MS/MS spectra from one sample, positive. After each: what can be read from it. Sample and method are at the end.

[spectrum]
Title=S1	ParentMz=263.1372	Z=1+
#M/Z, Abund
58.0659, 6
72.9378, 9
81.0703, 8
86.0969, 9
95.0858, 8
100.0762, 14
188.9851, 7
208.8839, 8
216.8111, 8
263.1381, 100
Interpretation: The ion is C12H20N2NaO3+. Another ion of the same compound would help confirm this. The spectrum may be mixed. Retention 3.5 min. CE 40.

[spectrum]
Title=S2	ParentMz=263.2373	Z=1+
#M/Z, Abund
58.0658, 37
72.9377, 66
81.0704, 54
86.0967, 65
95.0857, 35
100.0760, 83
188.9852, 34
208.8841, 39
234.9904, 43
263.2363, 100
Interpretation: Small ions: 95.0857 C7H11+, 81.0704 C6H9+, 58.0658 C3H8N+. Formula: undetermined. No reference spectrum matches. The spectrum may be mixed. Retention 3.5 min. CE 40.

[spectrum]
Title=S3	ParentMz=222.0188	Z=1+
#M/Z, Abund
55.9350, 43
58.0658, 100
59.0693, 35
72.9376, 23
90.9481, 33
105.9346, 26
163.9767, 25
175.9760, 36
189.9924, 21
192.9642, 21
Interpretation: Reads as inorganic or metal-containing ion. (p = 0.80) The spectrum may be mixed. Retention 3.5 min. CE 40.

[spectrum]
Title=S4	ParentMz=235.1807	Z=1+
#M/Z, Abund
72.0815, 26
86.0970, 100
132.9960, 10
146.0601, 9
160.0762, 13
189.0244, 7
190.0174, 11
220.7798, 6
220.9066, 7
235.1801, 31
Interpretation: C14H23N2O+; most likely C14H22N2O as [M+H]+. No structure assigned. Likely class: Carboxylic acids and derivatives. (p = 0.89) The spectrum may be mixed. Retention 3.5 min. CE 40.
Peak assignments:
- m/z 72.0815 C4H10N+
- m/z 86.0970 C5H12N+
- m/z 235.1801 C14H23N2O+ precursor

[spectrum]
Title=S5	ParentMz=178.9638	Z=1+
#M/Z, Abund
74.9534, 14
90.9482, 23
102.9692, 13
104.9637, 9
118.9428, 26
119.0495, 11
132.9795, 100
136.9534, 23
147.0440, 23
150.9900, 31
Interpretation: Reads as inorganic or metal-containing ion. (p = 0.80) The spectrum may be mixed. Retention 3.5 min. CE 40.

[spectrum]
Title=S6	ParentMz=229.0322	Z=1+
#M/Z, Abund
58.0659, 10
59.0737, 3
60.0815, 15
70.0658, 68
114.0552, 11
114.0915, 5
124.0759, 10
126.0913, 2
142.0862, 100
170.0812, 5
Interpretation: Formula: undetermined. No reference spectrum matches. The spectrum may be mixed. Retention 3.5 min. CE 40.

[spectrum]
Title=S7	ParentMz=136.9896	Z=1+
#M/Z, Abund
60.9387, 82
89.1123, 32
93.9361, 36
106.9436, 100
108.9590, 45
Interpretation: Reads as inorganic or metal-containing ion. (p = 0.65) The spectrum may be mixed. Retention 3.6 min. CE 40.

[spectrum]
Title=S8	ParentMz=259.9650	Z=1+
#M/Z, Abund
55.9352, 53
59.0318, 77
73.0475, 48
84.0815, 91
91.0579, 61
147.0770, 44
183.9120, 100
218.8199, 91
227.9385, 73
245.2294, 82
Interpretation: Reads as iron adduct ion (FeC4H12O7S+). (p = 0.86) The spectrum may be mixed. Retention 3.6 min. CE 40.

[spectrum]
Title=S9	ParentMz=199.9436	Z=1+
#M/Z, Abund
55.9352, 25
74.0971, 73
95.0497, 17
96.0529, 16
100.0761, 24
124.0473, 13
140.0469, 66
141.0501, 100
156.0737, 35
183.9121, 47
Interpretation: Formula: undetermined. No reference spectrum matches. The spectrum may be mixed. Retention 3.6 min. CE 40.

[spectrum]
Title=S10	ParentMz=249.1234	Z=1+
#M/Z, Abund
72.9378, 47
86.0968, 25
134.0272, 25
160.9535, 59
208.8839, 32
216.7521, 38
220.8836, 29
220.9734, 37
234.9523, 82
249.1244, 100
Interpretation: Reads as inorganic or metal-containing ion. (p = 0.80) The spectrum may be mixed. Retention 3.6 min. CE 40.

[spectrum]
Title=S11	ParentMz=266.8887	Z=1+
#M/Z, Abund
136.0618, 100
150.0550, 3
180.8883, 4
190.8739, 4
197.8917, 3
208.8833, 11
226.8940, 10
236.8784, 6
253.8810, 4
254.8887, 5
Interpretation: Reads as inorganic or metal-containing ion. (p = 0.80) The spectrum may be mixed. Retention 3.6 min. CE 40.

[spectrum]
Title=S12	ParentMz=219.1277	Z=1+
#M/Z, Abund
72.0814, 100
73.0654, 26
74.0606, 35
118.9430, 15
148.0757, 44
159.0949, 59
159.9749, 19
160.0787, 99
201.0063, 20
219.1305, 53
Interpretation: Ion formula probably C8H19N4OS+. The call may need more than this one scan. (p = 0.75) The spectrum may be mixed. Retention 3.6 min. CE 40.
Peak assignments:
- m/z 72.0814 C4H10N+
- m/z 73.0654 C4H9O+
- m/z 74.0606 C3H8NO+
- m/z 159.0949 C7H15N2S+ (CH4N2O lost)
- m/z 160.0787 C7H14NOS+ (CH5N3 lost)
- m/z 219.1305 C8H19N4OS+ precursor

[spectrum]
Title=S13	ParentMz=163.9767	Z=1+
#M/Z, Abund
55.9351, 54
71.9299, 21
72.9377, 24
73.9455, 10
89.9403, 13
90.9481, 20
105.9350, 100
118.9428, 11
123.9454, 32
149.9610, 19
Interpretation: Reads as inorganic or metal-containing ion. (p = 0.80). Retention 3.6 min. CE 40.

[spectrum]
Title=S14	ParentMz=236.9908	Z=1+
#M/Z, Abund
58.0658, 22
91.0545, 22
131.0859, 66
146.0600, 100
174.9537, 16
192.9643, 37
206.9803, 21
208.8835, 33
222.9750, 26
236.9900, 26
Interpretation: Formula: undetermined. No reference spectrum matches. The spectrum may be mixed. Retention 3.6 min. CE 40.

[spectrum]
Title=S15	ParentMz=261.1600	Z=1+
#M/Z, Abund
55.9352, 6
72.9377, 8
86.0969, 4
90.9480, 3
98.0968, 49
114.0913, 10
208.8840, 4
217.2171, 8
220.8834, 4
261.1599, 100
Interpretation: Tentative formulas, best first: C15H21N2O2+ (36% of fragment height). Top candidate: [M+H]+ of C15H20N2O2. If C15H21N2O2+: fragments: 114.0913 C6H12NO+, 98.0968 C6H12N+, 86.0969 C5H12N+. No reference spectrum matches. Retention 3.6 min. CE 40.

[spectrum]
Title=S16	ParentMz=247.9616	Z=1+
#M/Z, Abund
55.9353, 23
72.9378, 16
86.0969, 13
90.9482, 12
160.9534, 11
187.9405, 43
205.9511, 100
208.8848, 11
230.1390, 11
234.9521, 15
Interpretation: Reads as inorganic or metal-containing ion. (p = 0.80) The spectrum may be mixed. Retention 3.6 min. CE 40.

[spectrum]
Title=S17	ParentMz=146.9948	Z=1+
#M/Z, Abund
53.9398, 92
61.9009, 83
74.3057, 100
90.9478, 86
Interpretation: Reads as inorganic or metal-containing ion. This scan alone may not settle the call. (p = 0.78) The spectrum may be mixed. Retention 3.6 min. CE 40.

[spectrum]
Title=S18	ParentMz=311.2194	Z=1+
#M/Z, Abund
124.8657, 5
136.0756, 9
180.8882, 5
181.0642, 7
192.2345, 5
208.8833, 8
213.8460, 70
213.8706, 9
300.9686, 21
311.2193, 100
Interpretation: Ion formula probably C16H32NaO4+. Another ion of the same compound would help confirm this. Retention 3.6 min. CE 40.

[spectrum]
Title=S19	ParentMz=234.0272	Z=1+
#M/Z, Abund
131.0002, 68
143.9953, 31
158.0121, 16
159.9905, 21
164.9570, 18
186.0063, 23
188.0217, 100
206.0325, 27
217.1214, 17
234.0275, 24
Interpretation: Reads as nickel adduct ion (NiC7H14NO4+). (p = 0.63). Retention 3.6 min. CE 40.

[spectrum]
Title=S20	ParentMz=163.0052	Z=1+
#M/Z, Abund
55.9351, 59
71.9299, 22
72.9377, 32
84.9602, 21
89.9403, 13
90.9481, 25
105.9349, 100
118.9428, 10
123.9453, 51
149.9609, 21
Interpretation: Reads as inorganic or metal-containing ion. (p = 0.80) The spectrum may be mixed. Retention 3.6 min. CE 40.

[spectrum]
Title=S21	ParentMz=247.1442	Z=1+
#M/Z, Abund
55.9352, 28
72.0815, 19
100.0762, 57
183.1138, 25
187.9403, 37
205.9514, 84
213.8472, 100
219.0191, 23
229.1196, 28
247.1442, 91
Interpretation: Small ions: 100.0762 C5H10NO+, 72.0815 C4H10N+. Formula: undetermined. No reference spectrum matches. The spectrum may be mixed. Retention 3.6 min. CE 40.

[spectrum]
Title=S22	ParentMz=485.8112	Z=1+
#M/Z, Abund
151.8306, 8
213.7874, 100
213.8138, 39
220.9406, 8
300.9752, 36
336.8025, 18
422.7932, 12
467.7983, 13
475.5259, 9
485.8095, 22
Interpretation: Reads as inorganic or metal-containing ion. (p = 0.65). Retention 3.6 min. CE 40.

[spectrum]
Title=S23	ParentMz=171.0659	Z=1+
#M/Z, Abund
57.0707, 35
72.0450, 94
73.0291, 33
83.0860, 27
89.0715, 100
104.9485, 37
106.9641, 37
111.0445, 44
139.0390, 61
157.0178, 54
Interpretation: Losses from the precursor: CH4O to 139.0390, C2H4O2 to 111.0445. Small ions: 111.0445 C6H7O2+, 89.0715 C3H9N2O+, 83.0860 C6H11+, 73.0291 C3H5O2+, 57.0707 C4H9+. Formula: undetermined. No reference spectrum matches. The spectrum may be mixed. Retention 3.6 min. CE 40.

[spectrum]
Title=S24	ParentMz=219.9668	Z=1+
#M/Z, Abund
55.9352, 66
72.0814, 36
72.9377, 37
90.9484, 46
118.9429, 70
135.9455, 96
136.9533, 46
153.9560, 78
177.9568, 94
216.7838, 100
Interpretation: Reads as inorganic or metal-containing ion. (p = 0.80) The spectrum may be mixed. Retention 3.6 min. CE 40.

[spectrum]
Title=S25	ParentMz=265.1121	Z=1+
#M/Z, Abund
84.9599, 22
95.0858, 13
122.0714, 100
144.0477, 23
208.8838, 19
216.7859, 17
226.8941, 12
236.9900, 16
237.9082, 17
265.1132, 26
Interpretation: Ion formula probably C12H17N4OS+. Likely class: Diazines. (p = 0.89) The spectrum may be mixed. Retention 3.6 min. CE 40.
Peak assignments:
- m/z 95.0858 C7H11+
- m/z 122.0714 C6H8N3+
- m/z 144.0477 C6H10NOS+
- m/z 265.1132 C12H17N4OS+ precursor

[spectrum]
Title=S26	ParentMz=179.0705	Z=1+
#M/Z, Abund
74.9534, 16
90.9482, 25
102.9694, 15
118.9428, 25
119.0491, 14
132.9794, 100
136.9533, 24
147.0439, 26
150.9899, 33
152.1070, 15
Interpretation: Formula: undetermined. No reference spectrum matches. The spectrum may be mixed. Retention 3.6 min. CE 40.

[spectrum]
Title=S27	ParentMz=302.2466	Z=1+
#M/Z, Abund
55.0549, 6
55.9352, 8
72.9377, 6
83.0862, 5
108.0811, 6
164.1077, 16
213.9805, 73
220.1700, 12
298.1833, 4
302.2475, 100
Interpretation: Ion formula probably C20H32NO+. This scan alone may not settle the call. Retention 3.6 min. CE 40.

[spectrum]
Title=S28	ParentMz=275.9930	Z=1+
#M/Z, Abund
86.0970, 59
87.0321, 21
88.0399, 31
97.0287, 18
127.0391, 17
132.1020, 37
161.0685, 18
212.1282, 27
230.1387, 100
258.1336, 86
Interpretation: Reads as inorganic or metal-containing ion. This scan alone may not settle the call. (p = 0.78) The spectrum may be mixed. Retention 3.6 min. CE 40.

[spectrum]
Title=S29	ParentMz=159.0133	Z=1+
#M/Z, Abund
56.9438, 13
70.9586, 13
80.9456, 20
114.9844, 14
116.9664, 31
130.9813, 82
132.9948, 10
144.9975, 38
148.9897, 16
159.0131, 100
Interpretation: Reads as inorganic or metal-containing ion. (p = 0.80) The spectrum may be mixed. Retention 3.6 min. CE 40.

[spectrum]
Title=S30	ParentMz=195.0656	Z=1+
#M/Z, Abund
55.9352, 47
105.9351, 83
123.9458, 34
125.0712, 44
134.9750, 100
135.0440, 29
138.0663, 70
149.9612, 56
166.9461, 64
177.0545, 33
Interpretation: Ion formula probably C10H11O4+. Another ion of the same compound would help confirm this. Much of the strong signal is not assigned to this ion. The spectrum may be mixed. Retention 3.6 min. CE 40.

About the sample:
Sample origin: Triticum aestivum
Acquired on: Thermo Q Exactive HF-X Orbitrap
Material: grain
Extract: 80% methanol
Strain: Zhoumai 22
Method: positive polarity, C18
This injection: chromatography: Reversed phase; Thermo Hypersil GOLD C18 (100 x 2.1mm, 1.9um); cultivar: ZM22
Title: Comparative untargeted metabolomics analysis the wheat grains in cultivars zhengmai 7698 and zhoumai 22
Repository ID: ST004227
